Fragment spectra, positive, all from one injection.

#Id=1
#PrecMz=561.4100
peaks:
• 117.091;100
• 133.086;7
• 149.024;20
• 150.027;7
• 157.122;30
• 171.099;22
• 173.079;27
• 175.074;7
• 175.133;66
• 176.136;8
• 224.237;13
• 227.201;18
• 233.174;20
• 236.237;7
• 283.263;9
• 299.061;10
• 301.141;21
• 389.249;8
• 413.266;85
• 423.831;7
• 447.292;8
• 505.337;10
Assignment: Fragments with one fitting formula: 117.091 C6H13O2+. Formula: undetermined. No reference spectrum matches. RT 49.9 min.

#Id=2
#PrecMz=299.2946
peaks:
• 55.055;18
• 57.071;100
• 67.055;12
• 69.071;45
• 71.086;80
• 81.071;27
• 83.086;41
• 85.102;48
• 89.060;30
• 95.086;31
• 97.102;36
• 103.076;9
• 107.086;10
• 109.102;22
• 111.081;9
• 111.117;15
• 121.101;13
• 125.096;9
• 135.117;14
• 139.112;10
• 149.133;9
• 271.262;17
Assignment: Fragments with one fitting formula: 111.117 C8H15+, 103.076 C5H11O2+, 97.102 C7H13+, 95.086 C7H11+, 89.060 C4H9O2+, 85.102 C6H13+, 83.086 C6H11+, 81.071 C6H9+, 71.086 C5H11+, 69.071 C5H9+, 67.055 C5H7+. Often a marker: 89.060 (polyethylene glycol unit); isomers are possible. Formula: undetermined. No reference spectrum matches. RT 49.8 min.

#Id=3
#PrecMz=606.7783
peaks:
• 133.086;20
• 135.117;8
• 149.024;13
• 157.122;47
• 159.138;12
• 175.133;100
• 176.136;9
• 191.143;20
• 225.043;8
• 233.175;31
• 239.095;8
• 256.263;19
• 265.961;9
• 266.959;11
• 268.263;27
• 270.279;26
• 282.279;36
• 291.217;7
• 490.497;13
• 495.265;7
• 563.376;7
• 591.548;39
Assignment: Fragments with one fitting formula: 135.117 C10H15+. Formula: undetermined. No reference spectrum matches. RT 49.8 min.

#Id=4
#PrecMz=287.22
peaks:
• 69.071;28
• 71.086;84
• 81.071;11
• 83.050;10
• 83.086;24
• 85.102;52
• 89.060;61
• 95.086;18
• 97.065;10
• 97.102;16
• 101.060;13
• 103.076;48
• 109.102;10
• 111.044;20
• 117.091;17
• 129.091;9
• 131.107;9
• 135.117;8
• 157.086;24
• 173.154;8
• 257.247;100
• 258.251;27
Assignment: Fragments with one fitting formula: 131.107 C7H15O2+, 129.091 C7H13O2+, 117.091 C6H13O2+, 85.102 C6H13+, 83.086 C6H11+, 83.050 C5H7O+, 81.071 C6H9+, 71.086 C5H11+, 69.071 C5H9+. Formula: undetermined. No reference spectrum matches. RT 49.6 min.

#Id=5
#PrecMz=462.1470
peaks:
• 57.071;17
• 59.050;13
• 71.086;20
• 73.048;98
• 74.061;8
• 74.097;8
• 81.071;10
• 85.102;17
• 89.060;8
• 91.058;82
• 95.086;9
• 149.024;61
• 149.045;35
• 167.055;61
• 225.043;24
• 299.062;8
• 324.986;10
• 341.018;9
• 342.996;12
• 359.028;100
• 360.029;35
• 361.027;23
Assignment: Reads as siloxane background ion. Confidence 0.95. RT 49.6 min.

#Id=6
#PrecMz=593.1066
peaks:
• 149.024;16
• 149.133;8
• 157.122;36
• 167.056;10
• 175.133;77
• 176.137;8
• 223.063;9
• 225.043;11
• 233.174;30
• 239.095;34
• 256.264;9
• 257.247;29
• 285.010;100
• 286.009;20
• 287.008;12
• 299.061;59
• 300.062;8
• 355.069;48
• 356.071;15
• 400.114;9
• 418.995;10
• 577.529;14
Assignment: Reads as siloxane background ion. Confidence 0.95. RT 49.8 min.

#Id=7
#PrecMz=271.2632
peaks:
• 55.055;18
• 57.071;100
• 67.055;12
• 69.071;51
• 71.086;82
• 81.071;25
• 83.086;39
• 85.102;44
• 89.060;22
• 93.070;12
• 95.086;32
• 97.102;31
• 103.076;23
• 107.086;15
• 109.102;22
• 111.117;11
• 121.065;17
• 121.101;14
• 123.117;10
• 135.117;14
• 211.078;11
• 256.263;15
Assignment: Fragments with one fitting formula: 111.117 C8H15+, 103.076 C5H11O2+, 97.102 C7H13+, 89.060 C4H9O2+, 85.102 C6H13+, 83.086 C6H11+, 71.086 C5H11+, 69.071 C5H9+, 67.055 C5H7+. Often a marker: 89.060 (polyethylene glycol unit); isomers are possible. Formula: undetermined. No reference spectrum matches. RT 49.6 min.

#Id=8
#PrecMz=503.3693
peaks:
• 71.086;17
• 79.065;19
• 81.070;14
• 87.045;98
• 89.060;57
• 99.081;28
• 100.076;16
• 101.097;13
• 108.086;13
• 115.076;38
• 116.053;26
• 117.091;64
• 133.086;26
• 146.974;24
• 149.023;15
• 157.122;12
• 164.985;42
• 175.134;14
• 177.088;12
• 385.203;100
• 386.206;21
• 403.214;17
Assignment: Fragments with one fitting formula: 117.091 C6H13O2+, 115.076 C6H11O2+, 101.097 C6H13O+, 100.076 C5H10NO+, 99.081 C6H11O+, 89.060 C4H9O2+, 87.045 C4H7O2+, 81.070 C6H9+, 71.086 C5H11+. Often a marker: 89.060 (polyethylene glycol unit); isomers are possible. Formula: undetermined. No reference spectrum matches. RT 49.6 min.

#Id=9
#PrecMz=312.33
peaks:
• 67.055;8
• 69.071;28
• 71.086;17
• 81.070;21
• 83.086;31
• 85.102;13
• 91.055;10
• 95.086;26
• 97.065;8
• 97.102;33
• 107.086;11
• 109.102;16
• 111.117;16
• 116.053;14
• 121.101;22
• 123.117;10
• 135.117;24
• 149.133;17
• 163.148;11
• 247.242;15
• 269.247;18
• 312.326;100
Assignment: Fragments with one fitting formula: 111.117 C8H15+, 109.102 C8H13+, 107.086 C8H11+, 97.102 C7H13+, 97.065 C6H9O+, 95.086 C7H11+, 91.055 C7H7+, 85.102 C6H13+, 83.086 C6H11+, 81.070 C6H9+, 71.086 C5H11+, 69.071 C5H9+, 67.055 C5H7+. Often a marker: 91.055 (benzyl or tropylium); isomers are possible. Formula: undetermined. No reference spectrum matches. RT 49.6 min.

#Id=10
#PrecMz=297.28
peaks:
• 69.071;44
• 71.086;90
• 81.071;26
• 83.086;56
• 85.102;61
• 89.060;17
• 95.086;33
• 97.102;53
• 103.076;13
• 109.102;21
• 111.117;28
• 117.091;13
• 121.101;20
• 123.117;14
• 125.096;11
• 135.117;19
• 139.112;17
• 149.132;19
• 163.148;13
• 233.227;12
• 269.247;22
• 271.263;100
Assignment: Fragments with one fitting formula: 125.096 C8H13O+, 123.117 C9H15+, 117.091 C6H13O2+, 111.117 C8H15+, 109.102 C8H13+, 103.076 C5H11O2+, 97.102 C7H13+, 95.086 C7H11+, 89.060 C4H9O2+, 85.102 C6H13+, 83.086 C6H11+, 81.071 C6H9+, 71.086 C5H11+, 69.071 C5H9+. Often a marker: 89.060 (polyethylene glycol unit); isomers are possible. Formula: undetermined. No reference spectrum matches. RT 49.6 min.

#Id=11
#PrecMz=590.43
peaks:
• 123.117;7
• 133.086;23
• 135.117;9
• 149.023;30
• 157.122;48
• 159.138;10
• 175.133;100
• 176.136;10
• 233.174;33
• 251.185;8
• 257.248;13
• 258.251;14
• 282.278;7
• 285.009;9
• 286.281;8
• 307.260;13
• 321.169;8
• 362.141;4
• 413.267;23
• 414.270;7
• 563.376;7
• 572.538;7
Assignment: Fragments with one fitting formula: 135.117 C10H15+, 123.117 C9H15+. Formula: undetermined. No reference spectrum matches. RT 49.7 min.

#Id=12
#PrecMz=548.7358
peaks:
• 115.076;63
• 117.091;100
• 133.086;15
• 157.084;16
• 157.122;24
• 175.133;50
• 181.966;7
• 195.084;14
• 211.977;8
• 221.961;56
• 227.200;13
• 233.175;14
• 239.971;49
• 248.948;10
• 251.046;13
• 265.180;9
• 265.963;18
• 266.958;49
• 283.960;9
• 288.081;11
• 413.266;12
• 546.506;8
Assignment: Fragments with one fitting formula: 117.091 C6H13O2+, 115.076 C6H11O2+. Formula: undetermined. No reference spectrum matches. RT 49.7 min.

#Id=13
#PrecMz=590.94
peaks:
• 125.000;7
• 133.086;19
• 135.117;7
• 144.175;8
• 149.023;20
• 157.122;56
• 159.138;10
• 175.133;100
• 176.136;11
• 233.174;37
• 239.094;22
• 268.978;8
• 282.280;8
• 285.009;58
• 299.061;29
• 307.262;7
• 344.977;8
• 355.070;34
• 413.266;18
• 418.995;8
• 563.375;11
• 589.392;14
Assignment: Fragments with one fitting formula: 144.175 C9H22N+, 135.117 C10H15+. Formula: undetermined. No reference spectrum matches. RT 49.7 min.

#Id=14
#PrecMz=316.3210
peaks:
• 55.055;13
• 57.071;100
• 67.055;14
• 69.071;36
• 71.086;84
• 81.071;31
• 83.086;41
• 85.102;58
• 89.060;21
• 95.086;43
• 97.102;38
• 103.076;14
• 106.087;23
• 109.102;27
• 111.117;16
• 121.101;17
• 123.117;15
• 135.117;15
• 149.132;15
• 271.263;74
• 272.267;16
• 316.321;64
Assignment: Fragments with one fitting formula: 111.117 C8H15+, 109.102 C8H13+, 106.087 C4H12NO2+, 103.076 C5H11O2+, 97.102 C7H13+, 95.086 C7H11+, 89.060 C4H9O2+, 85.102 C6H13+, 83.086 C6H11+, 81.071 C6H9+, 71.086 C5H11+, 69.071 C5H9+, 67.055 C5H7+. Often a marker: 89.060 (polyethylene glycol unit); isomers are possible. Formula: undetermined. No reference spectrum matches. RT 49.7 min.

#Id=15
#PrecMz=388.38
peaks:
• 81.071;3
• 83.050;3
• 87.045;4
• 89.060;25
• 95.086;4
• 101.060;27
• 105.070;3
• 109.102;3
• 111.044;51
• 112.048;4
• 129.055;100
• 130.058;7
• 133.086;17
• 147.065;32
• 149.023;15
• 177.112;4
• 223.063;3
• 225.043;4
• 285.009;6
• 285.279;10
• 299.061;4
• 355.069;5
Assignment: Fragments with one fitting formula: 111.044 C6H7O2+, 101.060 C5H9O2+, 89.060 C4H9O2+. Often a marker: 89.060 (polyethylene glycol unit); isomers are possible. Formula: undetermined. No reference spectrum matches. RT 49.8 min.

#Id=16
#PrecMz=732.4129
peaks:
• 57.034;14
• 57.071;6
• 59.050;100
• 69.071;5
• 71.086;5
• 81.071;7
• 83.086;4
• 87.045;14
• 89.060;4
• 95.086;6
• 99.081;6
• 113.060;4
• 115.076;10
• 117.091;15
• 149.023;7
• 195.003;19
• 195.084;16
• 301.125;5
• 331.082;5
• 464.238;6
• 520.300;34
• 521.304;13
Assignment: Fragments with one fitting formula: 117.091 C6H13O2+, 115.076 C6H11O2+, 99.081 C6H11O+, 95.086 C7H11+, 87.045 C4H7O2+, 81.071 C6H9+, 59.050 C3H7O+, 57.071 C4H9+, 57.034 C3H5O+. Formula: undetermined. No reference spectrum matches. RT 49.6 min.

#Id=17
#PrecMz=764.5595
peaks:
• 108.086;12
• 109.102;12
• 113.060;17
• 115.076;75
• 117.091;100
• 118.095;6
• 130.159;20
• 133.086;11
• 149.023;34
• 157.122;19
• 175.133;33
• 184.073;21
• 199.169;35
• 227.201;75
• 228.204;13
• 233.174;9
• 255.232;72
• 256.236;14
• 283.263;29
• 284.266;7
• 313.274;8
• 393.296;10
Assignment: Fragments with one fitting formula: 130.159 C8H20N+, 117.091 C6H13O2+, 115.076 C6H11O2+, 113.060 C6H9O2+, 109.102 C8H13+. Formula: undetermined. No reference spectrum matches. RT 49.9 min.

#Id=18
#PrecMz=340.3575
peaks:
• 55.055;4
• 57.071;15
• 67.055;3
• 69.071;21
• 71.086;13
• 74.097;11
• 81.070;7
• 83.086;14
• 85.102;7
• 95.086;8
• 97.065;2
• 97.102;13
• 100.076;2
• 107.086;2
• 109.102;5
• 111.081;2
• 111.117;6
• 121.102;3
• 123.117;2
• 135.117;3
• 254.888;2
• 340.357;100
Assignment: Fragments with one fitting formula: 135.117 C10H15+, 123.117 C9H15+, 121.102 C9H13+, 111.117 C8H15+, 111.081 C7H11O+, 109.102 C8H13+, 107.086 C8H11+, 100.076 C5H10NO+, 97.102 C7H13+, 97.065 C6H9O+, 95.086 C7H11+, 85.102 C6H13+, 83.086 C6H11+, 81.070 C6H9+, 74.097 C4H12N+, 71.086 C5H11+, 69.071 C5H9+, 67.055 C5H7+. Formula: undetermined. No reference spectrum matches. RT 49.8 min.

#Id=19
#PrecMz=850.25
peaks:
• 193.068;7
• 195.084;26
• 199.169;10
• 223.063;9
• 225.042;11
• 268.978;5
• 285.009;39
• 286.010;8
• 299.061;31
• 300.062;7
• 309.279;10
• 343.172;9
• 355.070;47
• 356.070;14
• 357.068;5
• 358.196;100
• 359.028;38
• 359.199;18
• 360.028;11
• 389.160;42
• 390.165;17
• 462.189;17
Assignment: Reads as siloxane background ion. Confidence 0.95. RT 49.6 min.

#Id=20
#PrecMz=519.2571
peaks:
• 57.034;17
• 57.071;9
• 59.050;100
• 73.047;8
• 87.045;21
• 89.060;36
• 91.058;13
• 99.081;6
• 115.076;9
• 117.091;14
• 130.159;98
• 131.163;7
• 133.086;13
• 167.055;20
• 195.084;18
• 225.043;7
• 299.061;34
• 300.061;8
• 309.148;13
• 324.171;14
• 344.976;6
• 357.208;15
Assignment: Fragments with one fitting formula: 130.159 C8H20N+, 117.091 C6H13O2+, 115.076 C6H11O2+, 99.081 C6H11O+, 89.060 C4H9O2+, 87.045 C4H7O2+, 59.050 C3H7O+, 57.071 C4H9+, 57.034 C3H5O+. Often a marker: 89.060 (polyethylene glycol unit); isomers are possible. Formula: undetermined. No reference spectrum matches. RT 49.8 min.

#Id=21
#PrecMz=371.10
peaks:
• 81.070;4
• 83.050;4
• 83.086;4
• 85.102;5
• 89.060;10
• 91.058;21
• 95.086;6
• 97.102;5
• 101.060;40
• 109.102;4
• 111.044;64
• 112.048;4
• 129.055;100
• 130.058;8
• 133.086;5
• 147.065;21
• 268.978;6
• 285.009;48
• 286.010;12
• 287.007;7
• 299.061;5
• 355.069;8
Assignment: Fragments with one fitting formula: 129.055 C6H9O3+, 111.044 C6H7O2+, 101.060 C5H9O2+, 95.086 C7H11+, 89.060 C4H9O2+, 85.102 C6H13+. Formula: undetermined. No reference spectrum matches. RT 49.6 min.

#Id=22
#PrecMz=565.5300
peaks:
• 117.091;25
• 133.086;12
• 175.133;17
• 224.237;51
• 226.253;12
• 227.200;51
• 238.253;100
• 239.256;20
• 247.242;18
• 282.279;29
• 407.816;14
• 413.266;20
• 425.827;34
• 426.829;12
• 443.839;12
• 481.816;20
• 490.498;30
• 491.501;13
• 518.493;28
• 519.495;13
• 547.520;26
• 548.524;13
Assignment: Fragments with one fitting formula: 117.091 C6H13O2+. Formula: undetermined. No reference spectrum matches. RT 49.8 min.

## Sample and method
Organism or sample type: Entotheonella (enriched from Theonella swinhoei)
Mass spectrometer: Q Exactive
Study: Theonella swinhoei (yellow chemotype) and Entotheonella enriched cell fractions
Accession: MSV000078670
